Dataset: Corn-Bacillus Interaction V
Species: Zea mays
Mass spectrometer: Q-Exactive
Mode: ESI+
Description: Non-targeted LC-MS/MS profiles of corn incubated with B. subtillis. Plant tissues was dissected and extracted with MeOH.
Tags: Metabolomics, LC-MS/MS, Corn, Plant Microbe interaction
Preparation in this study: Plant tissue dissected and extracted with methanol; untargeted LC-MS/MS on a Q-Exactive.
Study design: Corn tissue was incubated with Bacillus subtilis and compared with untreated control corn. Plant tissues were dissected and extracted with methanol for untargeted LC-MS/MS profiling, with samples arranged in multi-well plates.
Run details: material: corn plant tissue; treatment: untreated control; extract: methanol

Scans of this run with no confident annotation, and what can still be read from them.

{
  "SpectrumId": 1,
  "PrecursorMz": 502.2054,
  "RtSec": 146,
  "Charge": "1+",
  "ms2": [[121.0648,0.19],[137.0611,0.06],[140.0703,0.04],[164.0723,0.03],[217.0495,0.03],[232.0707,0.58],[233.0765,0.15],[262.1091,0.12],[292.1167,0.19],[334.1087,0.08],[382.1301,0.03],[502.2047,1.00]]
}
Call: Likely formula C24H33NO9 ([M+Na]+, ion C24H33NNaO9+).
Peak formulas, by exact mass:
121.0648 = C8H9O+
140.0703 = C7H10NO2+
217.0495 = C12H9O4+
232.0707 = C11H13NaO4+•
382.1301 = C21H20NO6+
502.2047 = precursor
Ranked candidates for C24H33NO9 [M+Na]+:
COc1cc(C(NCCO)C(CO)Oc2c(OC)cc(C=CCO)cc2OC)cc(OC)c1O (in silico): 20%
other: 80%

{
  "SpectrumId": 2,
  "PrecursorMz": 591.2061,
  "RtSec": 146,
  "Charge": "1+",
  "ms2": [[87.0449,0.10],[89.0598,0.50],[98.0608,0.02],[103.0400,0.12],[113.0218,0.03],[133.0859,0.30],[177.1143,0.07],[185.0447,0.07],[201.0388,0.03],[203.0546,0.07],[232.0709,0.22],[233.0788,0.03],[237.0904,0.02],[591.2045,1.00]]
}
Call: Likely formula C27H36O13 ([M+Na]+, ion C27H36NaO13+).
Peak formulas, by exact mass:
87.0449 = C4H7O2+
89.0598 = C4H9O2+
113.0218 = C3H6NaO3+
133.0859 = C6H13O3+
185.0447 = C8H9O5+
201.0388 = C8H9O6+
203.0546 = C8H11O6+
232.0709 = C11H13NaO4+•
233.0788 = C11H14NaO4+
237.0904 = C16H13O2+
591.2045 = precursor
Ranked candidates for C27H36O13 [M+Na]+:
Citrusin B, COc1cc(C(O)C(CO)Oc2c(OC)cc(C=CCO)cc2OC)ccc1OC1OC(CO)C(O)C(O)C1O: 17%
COc1cc(C(O)C(COC2OC(CO)C(O)C(O)C2O)Oc2c(OC)cc(CC=CO)cc2OC)ccc1O: 14%
Guaiacylglycerol beta-sinapyl ether 7-O-glucoside, COc1cc(C(OC2OC(CO)C(O)C(O)C2O)C(CO)Oc2c(OC)cc(C=CCO)cc2OC)ccc1O: 12%
other: 57%

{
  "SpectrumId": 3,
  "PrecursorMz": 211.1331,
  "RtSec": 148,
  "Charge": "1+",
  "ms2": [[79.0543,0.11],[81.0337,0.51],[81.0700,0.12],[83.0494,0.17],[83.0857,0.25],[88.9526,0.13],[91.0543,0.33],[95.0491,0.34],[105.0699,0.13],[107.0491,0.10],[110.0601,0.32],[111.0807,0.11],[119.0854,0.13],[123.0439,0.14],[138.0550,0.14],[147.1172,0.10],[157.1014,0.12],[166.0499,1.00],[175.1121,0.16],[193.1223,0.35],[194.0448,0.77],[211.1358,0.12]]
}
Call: Ion formula C12H19O3+; adduct and structure open.
Peak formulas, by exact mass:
79.0543 = C6H7+
81.0337 = C5H5O+
81.0700 = C6H9+
83.0494 = C5H7O+
83.0857 = C6H11+
91.0543 = C7H7+
95.0491 = C6H7O+
105.0699 = C8H9+
107.0491 = C7H7O+
111.0807 = C7H11O+
119.0854 = C9H11+
123.0439 = C7H7O2+
147.1172 = C11H15+
157.1014 = C12H13+
175.1121 = C12H15O+
193.1223 = C12H17O2+

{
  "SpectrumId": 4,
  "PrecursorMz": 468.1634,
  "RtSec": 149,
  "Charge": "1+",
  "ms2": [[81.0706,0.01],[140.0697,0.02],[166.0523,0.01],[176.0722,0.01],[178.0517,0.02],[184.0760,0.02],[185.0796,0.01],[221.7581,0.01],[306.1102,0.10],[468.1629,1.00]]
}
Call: Ion formula probably C23H27NNaO8+.
Peak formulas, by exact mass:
81.0706 = C6H9+
140.0697 = C7H10NO2+
184.0760 = C12H10NO+
306.1102 = C17H17NNaO3+
468.1629 = precursor
Ranked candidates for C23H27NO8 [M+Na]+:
O=C(c1ccc(-c2ccc(OC3OC(CO)C(O)C(O)C3O)cc2)cc1)N1CCOCC1: 20%
O=C(C=Cc1ccc(OC2OC(CO)C(O)C(O)C2O)cc1)NCCc1ccc(O)cc1: 3%
other: 77%

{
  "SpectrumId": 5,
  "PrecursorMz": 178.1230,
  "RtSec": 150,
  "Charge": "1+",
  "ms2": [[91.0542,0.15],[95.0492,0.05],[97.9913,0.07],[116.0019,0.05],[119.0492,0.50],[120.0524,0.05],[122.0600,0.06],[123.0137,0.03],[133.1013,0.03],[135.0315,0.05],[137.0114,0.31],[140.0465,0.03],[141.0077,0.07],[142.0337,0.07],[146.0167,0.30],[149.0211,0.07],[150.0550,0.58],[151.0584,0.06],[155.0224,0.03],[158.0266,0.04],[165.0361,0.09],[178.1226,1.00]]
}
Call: Likely formula C11H15NO ([M+H]+, ion C11H16NO+).

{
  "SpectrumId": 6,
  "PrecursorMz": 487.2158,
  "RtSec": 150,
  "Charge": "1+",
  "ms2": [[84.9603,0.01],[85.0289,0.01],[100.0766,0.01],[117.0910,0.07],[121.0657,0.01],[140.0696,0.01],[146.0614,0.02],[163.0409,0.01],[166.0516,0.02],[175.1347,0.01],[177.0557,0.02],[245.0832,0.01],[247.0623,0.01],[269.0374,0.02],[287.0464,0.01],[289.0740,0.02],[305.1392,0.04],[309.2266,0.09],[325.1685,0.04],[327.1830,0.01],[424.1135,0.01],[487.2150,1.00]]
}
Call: Ion formula probably C21H36NaO11+. This scan alone may not settle the call.

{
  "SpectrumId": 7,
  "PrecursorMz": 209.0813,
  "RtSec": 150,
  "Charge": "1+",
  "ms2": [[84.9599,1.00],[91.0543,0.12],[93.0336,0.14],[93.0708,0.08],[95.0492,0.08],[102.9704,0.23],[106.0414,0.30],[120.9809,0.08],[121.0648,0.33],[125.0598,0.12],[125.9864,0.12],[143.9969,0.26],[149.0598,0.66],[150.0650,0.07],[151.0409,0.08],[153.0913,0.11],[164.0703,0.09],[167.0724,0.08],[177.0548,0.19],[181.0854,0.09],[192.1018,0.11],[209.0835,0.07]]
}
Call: Ion formula C11H13O4+; adduct and structure open.
Peak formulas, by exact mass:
91.0543 = C7H7+
93.0336 = C6H5O+
93.0708 = C7H9+
95.0492 = C6H7O+
106.0414 = C7H6O+•
121.0648 = C8H9O+
125.0598 = C7H9O2+
149.0598 = C9H9O2+
153.0913 = C9H13O2+
177.0548 = C10H9O3+
181.0854 = C10H13O3+

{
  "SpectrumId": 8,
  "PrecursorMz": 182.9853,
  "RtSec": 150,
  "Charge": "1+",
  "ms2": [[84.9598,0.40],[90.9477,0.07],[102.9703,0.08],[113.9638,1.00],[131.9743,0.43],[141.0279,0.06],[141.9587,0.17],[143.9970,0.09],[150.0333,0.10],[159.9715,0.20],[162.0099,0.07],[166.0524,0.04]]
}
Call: Likely inorganic or metal-containing ion.

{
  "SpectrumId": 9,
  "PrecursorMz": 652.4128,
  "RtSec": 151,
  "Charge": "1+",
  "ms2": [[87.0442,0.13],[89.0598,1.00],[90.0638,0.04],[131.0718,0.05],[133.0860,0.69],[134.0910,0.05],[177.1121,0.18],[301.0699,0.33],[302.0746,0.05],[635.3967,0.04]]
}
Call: [M+NH4]+ of C28H58O15, probably HO-PEG14-OH, OCCOCCOCCOCCOCCOCCOCCOCCOCCOCCOCCOCCOCCOCCO. Class: Organooxygen compounds.
Peak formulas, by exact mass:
87.0442 = C4H7O2+
89.0598 = C4H9O2+
133.0860 = C6H13O3+
177.1121 = C8H17O4+
Ranked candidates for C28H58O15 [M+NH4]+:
HO-PEG14-OH, OCCOCCOCCOCCOCCOCCOCCOCCOCCOCCOCCOCCOCCOCCO: 83%
other: 17%

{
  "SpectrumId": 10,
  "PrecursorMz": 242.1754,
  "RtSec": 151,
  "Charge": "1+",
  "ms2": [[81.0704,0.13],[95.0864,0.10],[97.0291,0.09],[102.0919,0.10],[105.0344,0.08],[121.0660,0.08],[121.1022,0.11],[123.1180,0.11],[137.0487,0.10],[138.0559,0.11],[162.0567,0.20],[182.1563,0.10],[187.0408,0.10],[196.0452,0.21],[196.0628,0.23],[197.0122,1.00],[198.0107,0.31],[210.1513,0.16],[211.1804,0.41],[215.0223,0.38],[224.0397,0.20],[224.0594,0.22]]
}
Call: Ion formula probably C13H24NO3+. Some main peaks are unassigned, so the spectrum may be mixed.

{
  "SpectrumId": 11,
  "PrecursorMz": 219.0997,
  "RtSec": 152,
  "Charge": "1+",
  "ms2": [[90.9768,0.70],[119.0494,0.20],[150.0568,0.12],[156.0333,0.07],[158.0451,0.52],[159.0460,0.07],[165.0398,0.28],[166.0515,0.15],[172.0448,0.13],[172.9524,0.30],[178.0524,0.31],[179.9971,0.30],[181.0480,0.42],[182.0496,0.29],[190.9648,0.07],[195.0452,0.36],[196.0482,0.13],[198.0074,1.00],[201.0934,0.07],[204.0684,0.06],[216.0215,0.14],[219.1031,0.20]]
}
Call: Ion formula probably C11H16NaO3+. Another ion of the same compound would help confirm this. Some main peaks are unassigned, so the spectrum may be mixed.

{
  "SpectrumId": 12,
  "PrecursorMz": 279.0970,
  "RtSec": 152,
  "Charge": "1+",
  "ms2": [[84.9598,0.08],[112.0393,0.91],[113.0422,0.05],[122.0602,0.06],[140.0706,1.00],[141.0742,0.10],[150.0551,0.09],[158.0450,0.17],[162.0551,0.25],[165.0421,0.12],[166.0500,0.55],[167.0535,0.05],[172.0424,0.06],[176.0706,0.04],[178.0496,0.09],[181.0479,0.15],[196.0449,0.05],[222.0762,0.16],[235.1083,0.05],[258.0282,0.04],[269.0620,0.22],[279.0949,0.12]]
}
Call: Fragments with one fitting formula: 122.0602 C7H8NO+, 112.0393 C5H6NO2+. Candidate ion formulas, none certain: C13H15N2O5+ (score 0.27, explains 68%). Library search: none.

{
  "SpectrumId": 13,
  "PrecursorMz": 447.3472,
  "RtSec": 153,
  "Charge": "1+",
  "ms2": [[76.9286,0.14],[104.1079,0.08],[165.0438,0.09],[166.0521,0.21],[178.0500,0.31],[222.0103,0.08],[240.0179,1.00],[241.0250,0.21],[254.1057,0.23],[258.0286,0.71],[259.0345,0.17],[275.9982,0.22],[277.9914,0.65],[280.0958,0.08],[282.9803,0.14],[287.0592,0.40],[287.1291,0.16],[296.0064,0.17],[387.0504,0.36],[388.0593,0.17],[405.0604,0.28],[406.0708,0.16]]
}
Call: Ion formula probably C28H47O4+. This scan alone may not settle the call. Some main peaks are unassigned, so the spectrum may be mixed.

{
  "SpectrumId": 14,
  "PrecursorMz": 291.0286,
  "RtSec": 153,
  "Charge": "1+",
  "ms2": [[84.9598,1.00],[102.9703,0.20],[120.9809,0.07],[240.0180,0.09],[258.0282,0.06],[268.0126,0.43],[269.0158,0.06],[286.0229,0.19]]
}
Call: Likely calcium adduct ion: CaC11H11N2O5+.

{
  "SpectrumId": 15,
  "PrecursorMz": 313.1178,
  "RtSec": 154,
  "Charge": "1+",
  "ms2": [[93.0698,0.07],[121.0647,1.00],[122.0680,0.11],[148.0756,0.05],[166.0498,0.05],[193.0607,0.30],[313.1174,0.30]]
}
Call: Likely formula C17H16N2O4 ([M+H]+, ion C17H17N2O4+). This scan alone may not settle the call.
Peak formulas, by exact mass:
93.0698 = C7H9+
121.0647 = C8H9O+
148.0756 = C9H10NO+
166.0498 = C8H8NO3+
193.0607 = C9H9N2O3+
313.1174 = precursor
Ranked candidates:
O=C1COc2cc(C(=O)NC3CCCc4occc43)ccc2N1 as [M+H]+: 9%
Miraxanthin-III, O=C(O)C1=CC(=CC=NCCc2ccc(O)cc2)CC(C(=O)O)N1 as [M+H-H2O]+: 4%
O=C(C=Cc1ccc([N+](=O)[O-])cc1)NCCc1ccc(O)cc1 as [M+H]+: 3%
other: 84%

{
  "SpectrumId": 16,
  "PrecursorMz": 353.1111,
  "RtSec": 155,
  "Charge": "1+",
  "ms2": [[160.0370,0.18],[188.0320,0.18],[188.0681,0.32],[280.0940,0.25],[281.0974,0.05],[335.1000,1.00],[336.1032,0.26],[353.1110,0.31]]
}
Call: Neutral losses: H2O to 335.1000. Candidate ion formulas, none certain: C17H16F3N2O3+ (score 0.82, explains 77%). Top candidate: [M+H]+ of C17H15F3N2O3. Assuming C17H16F3N2O3+: assigned ions: 335.1000 C17H14F3N2O2+, 280.0940 C15H13F3NO+, 188.0681 C9H9F3N+, 188.0320 C8H5F3NO+, 160.0370 C7H5F3N+. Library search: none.

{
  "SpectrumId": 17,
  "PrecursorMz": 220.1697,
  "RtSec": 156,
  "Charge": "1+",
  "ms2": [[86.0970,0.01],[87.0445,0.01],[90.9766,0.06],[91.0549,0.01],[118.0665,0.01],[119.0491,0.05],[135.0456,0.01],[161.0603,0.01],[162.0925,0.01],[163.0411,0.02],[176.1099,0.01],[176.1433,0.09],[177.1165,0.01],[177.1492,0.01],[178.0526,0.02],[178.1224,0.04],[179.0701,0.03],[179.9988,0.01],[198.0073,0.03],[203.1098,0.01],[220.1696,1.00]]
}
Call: Likely formula C14H21NO ([M+H]+, ion C14H22NO+).

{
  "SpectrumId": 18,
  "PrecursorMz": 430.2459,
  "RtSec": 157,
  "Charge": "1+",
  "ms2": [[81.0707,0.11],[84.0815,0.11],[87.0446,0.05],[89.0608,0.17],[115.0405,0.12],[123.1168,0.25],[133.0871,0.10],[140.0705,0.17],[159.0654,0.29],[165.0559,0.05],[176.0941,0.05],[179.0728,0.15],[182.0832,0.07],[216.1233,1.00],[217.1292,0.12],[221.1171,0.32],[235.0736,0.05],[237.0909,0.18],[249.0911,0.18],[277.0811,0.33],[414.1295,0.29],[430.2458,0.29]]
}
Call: Ion formula probably C21H36NO8+. This scan alone may not settle the call.
Peak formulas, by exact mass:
81.0707 = C6H9+
84.0815 = C5H10N+
87.0446 = C4H7O2+
123.1168 = C9H15+
140.0705 = C7H10NO2+
159.0654 = C7H11O4+
179.0728 = C13H9N+•
216.1233 = C10H18NO4+
221.1171 = C13H17O3+
430.2458 = precursor
Ranked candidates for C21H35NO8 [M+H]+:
COC(=O)CCC(=O)OCCN1C(C)(C)CC(OC(=O)CCC(=O)OC)CC1(C)C: 40%
other: 60%

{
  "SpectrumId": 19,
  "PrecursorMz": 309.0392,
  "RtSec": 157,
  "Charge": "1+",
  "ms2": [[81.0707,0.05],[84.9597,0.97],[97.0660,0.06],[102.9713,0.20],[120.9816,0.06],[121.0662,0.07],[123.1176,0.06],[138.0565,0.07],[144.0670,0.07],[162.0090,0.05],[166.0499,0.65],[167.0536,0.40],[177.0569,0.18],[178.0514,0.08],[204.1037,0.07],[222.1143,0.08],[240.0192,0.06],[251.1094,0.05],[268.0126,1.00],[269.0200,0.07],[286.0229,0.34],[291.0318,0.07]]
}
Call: Ion formula probably C17H9O6+. May be an in-source fragment. Some main peaks are unassigned, so the spectrum may be mixed.

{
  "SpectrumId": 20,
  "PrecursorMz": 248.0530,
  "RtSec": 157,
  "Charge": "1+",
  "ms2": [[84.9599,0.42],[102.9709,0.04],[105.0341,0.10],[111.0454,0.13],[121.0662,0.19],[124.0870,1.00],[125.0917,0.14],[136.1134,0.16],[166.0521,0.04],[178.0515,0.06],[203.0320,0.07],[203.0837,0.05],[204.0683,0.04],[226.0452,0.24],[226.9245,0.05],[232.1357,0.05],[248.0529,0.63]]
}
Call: Ion formula C10H11NNaO5+; adduct and structure open. Another ion of the same compound would help confirm this. Some main peaks are unassigned, so the spectrum may be mixed.

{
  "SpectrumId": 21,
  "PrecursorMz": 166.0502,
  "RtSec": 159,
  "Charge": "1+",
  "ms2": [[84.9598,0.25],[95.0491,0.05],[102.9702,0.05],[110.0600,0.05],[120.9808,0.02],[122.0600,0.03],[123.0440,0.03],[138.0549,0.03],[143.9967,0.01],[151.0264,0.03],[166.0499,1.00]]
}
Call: Likely calcium adduct ion: CaC2H12N3O3+.

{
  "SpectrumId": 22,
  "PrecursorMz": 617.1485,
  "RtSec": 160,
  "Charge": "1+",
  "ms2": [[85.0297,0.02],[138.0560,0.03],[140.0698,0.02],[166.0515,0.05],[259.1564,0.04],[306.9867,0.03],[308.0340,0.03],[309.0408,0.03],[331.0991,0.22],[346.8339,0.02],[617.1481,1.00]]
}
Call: Tentatively kaempferol-3-O-rutinoside, CC1OC(OCC2OC(Oc3c(-c4ccc(O)cc4)oc4cc(O)cc(O)c4c3=O)C(O)C(O)C2O)C(O)C(O)C1O or a related isomer (C27H30O15, [M+Na]+). This scan alone may not settle the call.
Peak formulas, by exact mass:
309.0408 = C17H9O6+
331.0991 = C12H20NaO9+
617.1481 = precursor
Ranked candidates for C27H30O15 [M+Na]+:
kaempferol-3-O-rutinoside, CC1OC(OCC2OC(Oc3c(-c4ccc(O)cc4)oc4cc(O)cc(O)c4c3=O)C(O)C(O)C2O)C(O)C(O)C1O: 31%
CC1OC(OC2C(Oc3c(-c4ccc(O)c(O)c4)oc4cccc(O)c4c3=O)OC(CO)C(O)C2O)C(O)C(O)C1O: 6%
Datiscetin-3-O-rutinoside, CC1OC(OCC2OC(Oc3c(-c4ccccc4O)oc4cc(O)cc(O)c4c3=O)C(O)C(O)C2O)C(O)C(O)C1O: 4%
CC1OC(OCC2OC(Oc3c(-c4ccc(O)c(O)c4)oc4cccc(O)c4c3=O)C(O)C(O)C2O)C(O)C(O)C1O: 3%
Kaempferol-7-O-neohesperidoside, CC1OC(OC2C(Oc3c(-c4ccc(O)cc4)oc4cc(O)cc(O)c4c3=O)OC(CO)C(O)C2O)C(O)C(O)C1O: 3%
other: 53%
